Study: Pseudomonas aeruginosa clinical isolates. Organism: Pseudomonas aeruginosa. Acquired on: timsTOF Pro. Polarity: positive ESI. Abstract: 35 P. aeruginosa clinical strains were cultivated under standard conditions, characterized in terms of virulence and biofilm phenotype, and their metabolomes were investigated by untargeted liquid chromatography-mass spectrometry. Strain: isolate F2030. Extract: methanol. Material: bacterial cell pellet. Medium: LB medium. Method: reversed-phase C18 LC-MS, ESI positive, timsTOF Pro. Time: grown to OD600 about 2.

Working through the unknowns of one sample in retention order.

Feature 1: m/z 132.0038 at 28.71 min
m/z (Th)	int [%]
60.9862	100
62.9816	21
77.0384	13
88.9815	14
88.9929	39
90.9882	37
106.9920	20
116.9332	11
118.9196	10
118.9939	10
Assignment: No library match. No confident formula.

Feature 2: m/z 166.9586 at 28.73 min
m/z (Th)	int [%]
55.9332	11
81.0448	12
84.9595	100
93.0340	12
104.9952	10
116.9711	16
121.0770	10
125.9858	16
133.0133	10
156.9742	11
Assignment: Reads as inorganic or metal-containing ion. This scan alone may not settle the call.

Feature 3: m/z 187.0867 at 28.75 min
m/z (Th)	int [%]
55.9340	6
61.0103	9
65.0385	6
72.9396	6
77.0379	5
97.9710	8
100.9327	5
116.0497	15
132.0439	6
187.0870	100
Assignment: Likely formula C11H10N2O ([M+H]+, ion C11H11N2O+).

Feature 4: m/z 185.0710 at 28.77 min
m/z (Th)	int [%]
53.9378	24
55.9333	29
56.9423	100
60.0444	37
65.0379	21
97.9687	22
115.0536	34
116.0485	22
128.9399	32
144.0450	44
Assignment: Ion formula probably C11H9N2O+. Some main peaks are unassigned, so the spectrum may be mixed.

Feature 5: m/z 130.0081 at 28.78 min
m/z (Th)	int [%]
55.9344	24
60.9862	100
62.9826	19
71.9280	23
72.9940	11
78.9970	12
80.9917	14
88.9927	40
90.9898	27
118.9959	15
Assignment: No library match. No confident formula.

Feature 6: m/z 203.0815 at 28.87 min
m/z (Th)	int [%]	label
72.0888	3
77.0383	7	C6H5+
84.9605	4
95.0477	5
116.0503	5	C8H6N+ (C3H5NO2 lost)
128.0522	5
130.0654	7	C9H8N+ (C2H3NO2 lost)
185.0716	100	C11H9N2O+ (H2O lost)
186.0767	4
203.0813	35	C11H11N2O2+ precursor
Assignment: Likely formula C11H10N2O2 ([M+H]+, ion C11H11N2O2+). This scan alone may not settle the call.
Ranked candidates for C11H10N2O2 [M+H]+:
Vasicinone, O=c1c2ccccc2nc2n1CCC2O (0.23)
not listed (0.77)

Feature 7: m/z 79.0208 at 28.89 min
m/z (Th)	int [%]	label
46.9944	4
48.9734	3
61.0103	12	C2H5S+ (H2O lost)
62.0185	3
62.9897	5	CH3OS+ (CH4 lost)
63.9972	100
79.0207	43	C2H7OS+ precursor
Assignment: [M+H]+ of C2H6OS, probably Dimethyl sulfoxide, C[S+](C)[O-].
Ranked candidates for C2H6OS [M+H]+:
Dimethyl sulfoxide, C[S+](C)[O-] (0.78)
not listed (0.22)

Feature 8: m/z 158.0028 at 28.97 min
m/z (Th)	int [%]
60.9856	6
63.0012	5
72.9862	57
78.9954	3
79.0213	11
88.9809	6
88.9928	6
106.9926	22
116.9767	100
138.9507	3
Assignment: Reads as inorganic or metal-containing ion.
